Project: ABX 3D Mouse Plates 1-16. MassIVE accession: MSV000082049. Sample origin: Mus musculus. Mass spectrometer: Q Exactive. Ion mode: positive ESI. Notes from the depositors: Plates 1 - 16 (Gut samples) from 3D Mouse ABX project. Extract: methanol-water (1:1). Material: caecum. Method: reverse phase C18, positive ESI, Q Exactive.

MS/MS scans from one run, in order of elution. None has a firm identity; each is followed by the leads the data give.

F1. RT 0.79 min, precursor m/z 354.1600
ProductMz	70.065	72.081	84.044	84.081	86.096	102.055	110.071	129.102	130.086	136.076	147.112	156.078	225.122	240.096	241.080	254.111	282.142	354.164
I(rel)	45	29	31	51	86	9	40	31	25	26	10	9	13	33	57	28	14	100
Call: By mass alone: 147.112 C6H15N2O2+, 136.076 C8H10NO+, 130.086 C6H12NO2+, 110.071 C5H8N3+, 102.055 C4H8NO2+, 86.096 C5H12N+, 84.081 C5H10N+, 84.044 C4H6NO+, 72.081 C4H10N+, 70.065 C4H8N+. Possible markers: 136.076 (tyrosine immonium), 110.071 (histidine immonium), 86.096 (leucine or isoleucine immonium).

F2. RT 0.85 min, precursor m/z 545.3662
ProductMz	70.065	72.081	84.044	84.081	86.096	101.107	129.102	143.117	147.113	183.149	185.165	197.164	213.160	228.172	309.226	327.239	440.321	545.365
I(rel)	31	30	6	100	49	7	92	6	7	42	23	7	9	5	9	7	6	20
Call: Ion C25H49N6O7+, likely [M+H]+ of C25H48N6O7; structure open. Likely class: Carboxylic acids and derivatives.
Chance of each structure for C25H48N6O7 [M+H]+: CCC(C)C(NC(=O)C(NC(=O)C(NC(=O)C(N)CCCCN)C(C)C)C(C)C)C(=O)NC(CO)C(=O)O (in silico): 0.09; CC(C)CC(NC(=O)C(NC(=O)C(NC(=O)C(N)CCCCN)C(C)C)C(C)C)C(=O)NC(CO)C(=O)O (in silico): 0.03; none of these: 0.88
Assigned peaks: 545.365 = C25H49N6O7+ precursor; 327.239 = C16H31N4O3+; 309.226 = C15H33O6+; 213.160 = C11H21N2O2+; 197.164 = C11H21N2O+; 185.165 = C10H21N2O+; 183.149 = C10H19N2O+; 147.113 = C6H15N2O2+; 143.117 = C7H15N2O+; 101.107 = C5H13N2+; 86.096 = C5H12N+; 84.081 = C5H10N+; 84.044 = C4H6NO+; 72.081 = C4H10N+; 70.065 = C4H8N+

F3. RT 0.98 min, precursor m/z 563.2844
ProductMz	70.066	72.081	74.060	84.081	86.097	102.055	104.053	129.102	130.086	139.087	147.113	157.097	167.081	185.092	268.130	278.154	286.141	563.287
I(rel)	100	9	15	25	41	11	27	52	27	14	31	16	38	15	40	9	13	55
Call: By mass alone: 167.081 C8H11N2O2+, 157.097 C7H13N2O2+, 147.113 C6H15N2O2+, 139.087 C7H11N2O+, 130.086 C6H12NO2+, 102.055 C4H8NO2+, 86.097 C5H12N+, 84.081 C5H10N+, 74.060 C3H8NO+, 72.081 C4H10N+, 70.066 C4H8N+. Possible markers: 86.097 (leucine or isoleucine immonium), 84.081 (lysine or pipecolate immonium), 70.066 (proline immonium).

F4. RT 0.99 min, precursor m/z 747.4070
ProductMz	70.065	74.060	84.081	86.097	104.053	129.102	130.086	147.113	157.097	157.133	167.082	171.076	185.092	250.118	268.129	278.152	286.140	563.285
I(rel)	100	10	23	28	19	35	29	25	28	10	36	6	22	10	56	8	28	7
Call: Ion C32H59N8O10S+, likely [M+H]+ of C32H58N8O10S; structure open. Likely class: Polypeptides.
Assigned peaks: 286.140 = C12H20N3O5+; 268.129 = C12H18N3O4+; 250.118 = C12H16N3O3+; 171.076 = C7H11N2O3+; 157.133 = C8H17N2O+; 157.097 = C7H13N2O2+; 147.113 = C6H15N2O2+; 130.086 = C6H12NO2+; 104.053 = C4H10NS+; 86.097 = C5H12N+; 84.081 = C5H10N+; 74.060 = C3H8NO+; 70.065 = C4H8N+

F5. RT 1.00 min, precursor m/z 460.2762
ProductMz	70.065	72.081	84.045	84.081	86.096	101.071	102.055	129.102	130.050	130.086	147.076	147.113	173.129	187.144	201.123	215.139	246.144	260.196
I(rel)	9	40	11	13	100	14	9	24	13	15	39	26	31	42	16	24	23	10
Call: Ion C20H38N5O7+, likely [M+H]+ of C20H37N5O7; structure open. A better scan would help confirm this.
Assigned peaks: 260.196 = C12H26N3O3+; 246.144 = C10H20N3O4+; 215.139 = C10H19N2O3+; 201.123 = C9H17N2O3+; 187.144 = C9H19N2O2+; 173.129 = C8H17N2O2+; 147.113 = C6H15N2O2+; 147.076 = C5H11N2O3+; 130.086 = C6H12NO2+; 130.050 = C5H8NO3+; 102.055 = C4H8NO2+; 101.071 = C4H9N2O+; 86.096 = C5H12N+; 84.081 = C5H10N+; 84.045 = C4H6NO+; 72.081 = C4H10N+; 70.065 = C4H8N+

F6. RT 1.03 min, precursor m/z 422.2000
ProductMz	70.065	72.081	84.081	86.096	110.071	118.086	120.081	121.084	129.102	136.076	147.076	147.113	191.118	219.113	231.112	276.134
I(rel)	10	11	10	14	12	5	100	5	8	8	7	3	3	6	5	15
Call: By mass alone: 147.076 C5H11N2O3+, 136.076 C8H10NO+, 120.081 C8H10N+, 110.071 C5H8N3+, 86.096 C5H12N+, 84.081 C5H10N+, 72.081 C4H10N+, 70.065 C4H8N+. Possible markers: 120.081 (phenylalanine immonium).

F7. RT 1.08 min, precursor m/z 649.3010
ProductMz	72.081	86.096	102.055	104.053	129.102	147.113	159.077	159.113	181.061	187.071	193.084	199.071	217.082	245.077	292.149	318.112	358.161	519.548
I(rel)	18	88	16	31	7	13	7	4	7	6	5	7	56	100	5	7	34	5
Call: Ion C26H45N6O13+, likely [M+H]+ of C26H44N6O13; structure open.
Assigned peaks: 358.161 = C15H24N3O7+; 318.112 = C20H16NO3+; 245.077 = C9H13N2O6+; 217.082 = C8H13N2O5+; 199.071 = C8H11N2O4+; 193.084 = C7H9N6O+; 187.071 = C7H11N2O4+; 181.061 = C8H9N2O3+; 159.113 = C7H15N2O2+; 159.077 = C6H11N2O3+; 147.113 = C6H15N2O2+; 102.055 = C4H8NO2+; 86.096 = C5H12N+; 72.081 = C4H10N+

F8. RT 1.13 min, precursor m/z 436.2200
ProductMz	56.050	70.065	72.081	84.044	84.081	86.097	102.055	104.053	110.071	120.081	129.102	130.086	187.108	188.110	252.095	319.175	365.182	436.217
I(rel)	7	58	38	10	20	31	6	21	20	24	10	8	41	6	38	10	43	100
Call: By mass alone: 130.086 C6H12NO2+, 120.081 C8H10N+, 110.071 C5H8N3+, 102.055 C4H8NO2+, 86.097 C5H12N+, 84.081 C5H10N+, 84.044 C4H6NO+, 72.081 C4H10N+, 70.065 C4H8N+, 56.050 C3H6N+. Possible markers: 120.081 (phenylalanine immonium), 110.071 (histidine immonium), 86.097 (leucine or isoleucine immonium).
